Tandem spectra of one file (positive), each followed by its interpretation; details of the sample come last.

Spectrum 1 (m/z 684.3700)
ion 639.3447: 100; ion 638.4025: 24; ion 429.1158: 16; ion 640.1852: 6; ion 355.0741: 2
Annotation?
Likely siloxane background ion. A better scan would help confirm this. It comes off at 19.6 min.

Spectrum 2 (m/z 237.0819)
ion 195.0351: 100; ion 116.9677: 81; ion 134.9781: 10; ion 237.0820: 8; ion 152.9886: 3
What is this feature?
Reads as calcium adduct ion (CaC8H21O3S+). It comes off at 21.2 min.

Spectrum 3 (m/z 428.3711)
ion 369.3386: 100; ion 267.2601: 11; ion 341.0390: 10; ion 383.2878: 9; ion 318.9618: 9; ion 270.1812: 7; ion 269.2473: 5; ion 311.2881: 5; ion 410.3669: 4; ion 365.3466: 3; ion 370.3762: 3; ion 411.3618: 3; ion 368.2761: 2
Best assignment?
Best ion formula, uncertain: C25H50NO4+. It comes off at 22.7 min.

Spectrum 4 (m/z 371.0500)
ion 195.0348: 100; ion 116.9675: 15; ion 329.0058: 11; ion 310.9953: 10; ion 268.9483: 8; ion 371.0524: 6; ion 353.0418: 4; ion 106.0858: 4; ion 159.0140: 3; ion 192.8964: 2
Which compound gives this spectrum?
Likely metal adduct ion. A better scan would help confirm this. It comes off at 20.4 min.

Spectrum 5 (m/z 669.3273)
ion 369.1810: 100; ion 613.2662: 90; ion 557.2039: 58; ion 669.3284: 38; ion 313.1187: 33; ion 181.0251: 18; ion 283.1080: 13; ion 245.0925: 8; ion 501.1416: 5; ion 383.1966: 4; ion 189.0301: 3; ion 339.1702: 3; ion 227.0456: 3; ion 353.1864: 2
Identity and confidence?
Mass differences fit C4H8 to 613.2662. Candidate ion formulas, none certain: C41H46N2NaO5+ (100% of fragment height). It comes off at 22.2 min.

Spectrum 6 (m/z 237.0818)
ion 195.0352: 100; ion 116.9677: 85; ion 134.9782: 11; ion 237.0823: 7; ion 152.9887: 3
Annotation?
Reads as calcium adduct ion (CaC8H21O3S+). It comes off at 22.3 min.

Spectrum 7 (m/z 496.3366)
ion 478.3257: 100 [C24H49NO6P+ loss of H2O]; ion 184.0124: 31; ion 479.3821: 19; ion 104.0596: 7; ion 451.3465: 5
Annotation?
Best ion formula, uncertain: C24H51NO7P+. A better scan would help confirm this. It comes off at 20.2 min.

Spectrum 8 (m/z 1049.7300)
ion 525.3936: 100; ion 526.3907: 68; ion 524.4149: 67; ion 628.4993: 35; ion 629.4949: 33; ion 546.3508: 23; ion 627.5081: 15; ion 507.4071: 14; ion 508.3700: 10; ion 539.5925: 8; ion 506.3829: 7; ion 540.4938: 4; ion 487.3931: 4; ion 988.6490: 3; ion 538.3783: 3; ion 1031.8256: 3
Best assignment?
Best ion formula, uncertain: C52H109N2O14P2+. The selected precursor is its M+2 isotope peak. It comes off at 21.3 min.

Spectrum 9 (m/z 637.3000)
ion 581.2397: 100 [C29H43O8P2+ loss of C4H8]; ion 525.1771: 28 [C25H35O8P2+]; ion 637.3015: 19 [C33H51O8P2+ precursor]; ion 184.0723: 9; ion 393.0844: 8 [C15H23O8P2+]; ion 337.0222: 3; ion 469.1151: 3
Annotation?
Tentatively CC(C)(C)c1ccc(OP2(=O)OCC3(CO2)COP(=O)(Oc2ccc(C(C)(C)C)cc2C(C)(C)C)OC3)c(C(C)(C)C)c1 (C33H50O8P2, [M+H]+). A better scan would help confirm this. It comes off at 22.5 min.
Structure candidates for C33H50O8P2 [M+H]+, most likely first: CC(C)(C)c1ccc(OP2(=O)OCC3(CO2)COP(=O)(Oc2ccc(C(C)(C)C)cc2C(C)(C)C)OC3)c(C(C)(C)C)c1, p=53%; something else, p=47%

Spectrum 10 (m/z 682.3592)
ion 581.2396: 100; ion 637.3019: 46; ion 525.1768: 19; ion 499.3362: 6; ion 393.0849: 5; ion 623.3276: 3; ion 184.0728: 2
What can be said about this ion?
Mass differences fit C2H7N to 637.3019. Candidate ion formulas, none certain: C31H56NO15+ (92% of fragment height). Assuming C31H56NO15+: fragment formulas: 637.3019 C29H49O15+, 581.2396 C25H41O15+, 525.1768 C21H33O15+, 393.0849 C11H21O15+. It comes off at 19.1 min.

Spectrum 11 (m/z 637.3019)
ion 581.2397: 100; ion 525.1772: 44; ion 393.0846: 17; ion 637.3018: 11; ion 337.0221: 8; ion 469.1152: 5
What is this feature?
Mass differences fit C4H8 to 581.2397. Candidate ion formulas, none certain: C29H49O15+ (92% of fragment height). If right, neutral C29H48O15, [M+H]+. Assuming C29H49O15+: fragment formulas: 581.2397 C25H41O15+, 525.1772 C21H33O15+, 469.1152 C17H25O15+, 393.0846 C11H21O15+, 337.0221 C7H13O15+. It comes off at 20.2 min.

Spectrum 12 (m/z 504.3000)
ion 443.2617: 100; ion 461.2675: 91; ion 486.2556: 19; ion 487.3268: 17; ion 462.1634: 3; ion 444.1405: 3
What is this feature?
Ion formula C23H48NNaO7P+; adduct and structure open. A better scan would help confirm this. Much of the strong signal is not assigned to this ion. It comes off at 21.5 min.

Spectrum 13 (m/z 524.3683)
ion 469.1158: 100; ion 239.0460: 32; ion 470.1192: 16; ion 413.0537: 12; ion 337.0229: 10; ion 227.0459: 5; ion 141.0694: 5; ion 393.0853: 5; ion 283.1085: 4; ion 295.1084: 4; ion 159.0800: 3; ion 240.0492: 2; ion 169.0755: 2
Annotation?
Ion formula C26H55NO7P+; adduct and structure open. Much of the strong signal is not assigned to this ion. It comes off at 19.9 min.

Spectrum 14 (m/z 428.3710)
ion 369.3221: 100; ion 341.0189: 20; ion 318.9080: 18; ion 270.1856: 15; ion 383.3742: 12; ion 267.2308: 12 [C17H31O2+]; ion 269.2018: 10; ion 365.2579: 7; ion 410.2803: 6; ion 288.2856: 5; ion 411.3516: 5; ion 370.3199: 4; ion 368.1719: 3; ion 129.0134: 3; ion 287.3582: 2
What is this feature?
Best ion formula, uncertain: C25H50NO4+. It comes off at 21.6 min.

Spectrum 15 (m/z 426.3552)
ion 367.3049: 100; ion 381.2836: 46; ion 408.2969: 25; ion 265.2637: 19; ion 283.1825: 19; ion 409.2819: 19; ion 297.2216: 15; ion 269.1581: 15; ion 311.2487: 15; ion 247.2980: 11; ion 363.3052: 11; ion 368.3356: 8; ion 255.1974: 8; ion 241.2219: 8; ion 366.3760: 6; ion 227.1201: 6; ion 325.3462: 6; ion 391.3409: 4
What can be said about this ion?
Best ion formula, uncertain: C25H48NO4+. It comes off at 19.3 min.

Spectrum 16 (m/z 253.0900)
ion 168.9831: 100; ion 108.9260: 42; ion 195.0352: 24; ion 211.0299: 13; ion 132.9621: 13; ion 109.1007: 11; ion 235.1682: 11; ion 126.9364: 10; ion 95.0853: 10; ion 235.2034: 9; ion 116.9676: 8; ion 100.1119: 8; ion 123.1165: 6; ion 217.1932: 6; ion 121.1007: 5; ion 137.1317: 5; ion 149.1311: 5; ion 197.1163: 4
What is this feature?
By mass alone: 123.1165 C9H15+, 109.1007 C8H13+, 95.0853 C7H11+. It comes off at 20.8 min.

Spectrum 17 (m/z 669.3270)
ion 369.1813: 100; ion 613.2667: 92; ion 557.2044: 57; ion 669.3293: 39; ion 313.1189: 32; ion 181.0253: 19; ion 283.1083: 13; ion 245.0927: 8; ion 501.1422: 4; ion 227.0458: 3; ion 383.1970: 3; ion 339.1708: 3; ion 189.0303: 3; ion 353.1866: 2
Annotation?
Mass differences fit C4H8 to 613.2667. Candidate ion formulas, none certain: C41H46N2NaO5+ (100% of fragment height). It comes off at 20.5 min.

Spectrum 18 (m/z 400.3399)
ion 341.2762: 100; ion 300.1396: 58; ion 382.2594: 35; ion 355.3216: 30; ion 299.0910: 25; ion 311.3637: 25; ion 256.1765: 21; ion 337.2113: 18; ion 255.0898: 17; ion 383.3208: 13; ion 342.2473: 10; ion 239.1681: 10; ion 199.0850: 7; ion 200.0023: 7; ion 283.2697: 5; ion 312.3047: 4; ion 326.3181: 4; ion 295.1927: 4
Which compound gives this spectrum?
Best ion formula, uncertain: C23H46NO4+. Much of the strong signal is not assigned to this ion. It comes off at 19.5 min.

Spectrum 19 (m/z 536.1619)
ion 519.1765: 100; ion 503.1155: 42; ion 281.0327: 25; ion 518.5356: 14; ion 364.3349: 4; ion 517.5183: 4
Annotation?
Likely siloxane background ion. A better scan would help confirm this. It comes off at 21.0 min.

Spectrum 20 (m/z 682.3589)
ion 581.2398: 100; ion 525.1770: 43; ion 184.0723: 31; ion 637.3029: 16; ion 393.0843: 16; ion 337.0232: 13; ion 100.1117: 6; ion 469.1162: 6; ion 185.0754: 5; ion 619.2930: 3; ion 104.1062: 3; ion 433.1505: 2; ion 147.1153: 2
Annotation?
Mass differences fit C2H7N to 637.3029. By mass alone: 100.1117 C6H14N+. It comes off at 21.9 min.

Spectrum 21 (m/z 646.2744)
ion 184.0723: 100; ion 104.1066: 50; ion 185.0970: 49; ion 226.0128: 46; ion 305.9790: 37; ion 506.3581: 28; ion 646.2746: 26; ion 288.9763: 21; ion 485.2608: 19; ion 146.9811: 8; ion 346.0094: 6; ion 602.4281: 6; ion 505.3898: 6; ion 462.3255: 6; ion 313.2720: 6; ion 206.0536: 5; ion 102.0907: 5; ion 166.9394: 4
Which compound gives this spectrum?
By mass alone: 104.1066 C5H14NO+. Possible markers: 104.1066 (choline). Candidate ion formulas, none certain: C28H50NNaO10PS+ (87% of fragment height). It comes off at 21.3 min.

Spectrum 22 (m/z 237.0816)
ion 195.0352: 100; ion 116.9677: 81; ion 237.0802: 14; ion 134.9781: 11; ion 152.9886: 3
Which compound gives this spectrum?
Reads as calcium adduct ion (CaC8H21O3S+). It comes off at 20.2 min.

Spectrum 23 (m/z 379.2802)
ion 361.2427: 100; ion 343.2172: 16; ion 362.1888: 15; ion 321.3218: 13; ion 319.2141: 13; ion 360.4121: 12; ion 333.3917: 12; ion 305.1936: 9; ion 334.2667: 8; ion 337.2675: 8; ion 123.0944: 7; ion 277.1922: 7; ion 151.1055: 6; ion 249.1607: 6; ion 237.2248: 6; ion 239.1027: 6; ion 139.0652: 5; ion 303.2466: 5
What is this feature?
Ion formula C21H40NaO4+; adduct and structure open. This ion alone may not settle the call. It comes off at 22.0 min.

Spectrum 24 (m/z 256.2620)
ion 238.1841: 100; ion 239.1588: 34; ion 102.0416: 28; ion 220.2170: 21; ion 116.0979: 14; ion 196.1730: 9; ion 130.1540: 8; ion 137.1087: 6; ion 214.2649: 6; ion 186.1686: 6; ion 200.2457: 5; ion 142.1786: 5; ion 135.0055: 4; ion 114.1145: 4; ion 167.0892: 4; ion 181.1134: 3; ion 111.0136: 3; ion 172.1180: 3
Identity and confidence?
Best ion formula, uncertain: C16H34NO+. Much of the strong signal is not assigned to this ion. It comes off at 20.6 min.

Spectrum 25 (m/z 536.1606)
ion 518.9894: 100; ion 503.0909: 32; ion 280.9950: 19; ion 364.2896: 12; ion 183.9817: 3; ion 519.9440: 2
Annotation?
Likely siloxane background ion. A better scan would help confirm this. It comes off at 19.8 min.

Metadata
Organism or sample type: Mus musculus
Mass spectrometer: LTQ Orbitrap Velos
Study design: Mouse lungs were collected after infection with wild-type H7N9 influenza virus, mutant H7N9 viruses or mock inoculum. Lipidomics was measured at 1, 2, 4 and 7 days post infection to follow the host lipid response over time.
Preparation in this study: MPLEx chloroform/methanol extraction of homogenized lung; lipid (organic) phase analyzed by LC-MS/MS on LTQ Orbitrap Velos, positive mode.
Material: lung
Time: 7 days
Method: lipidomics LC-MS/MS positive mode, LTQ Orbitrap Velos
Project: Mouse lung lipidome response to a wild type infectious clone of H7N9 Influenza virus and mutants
Keywords: omics, lipidomics, H7N9
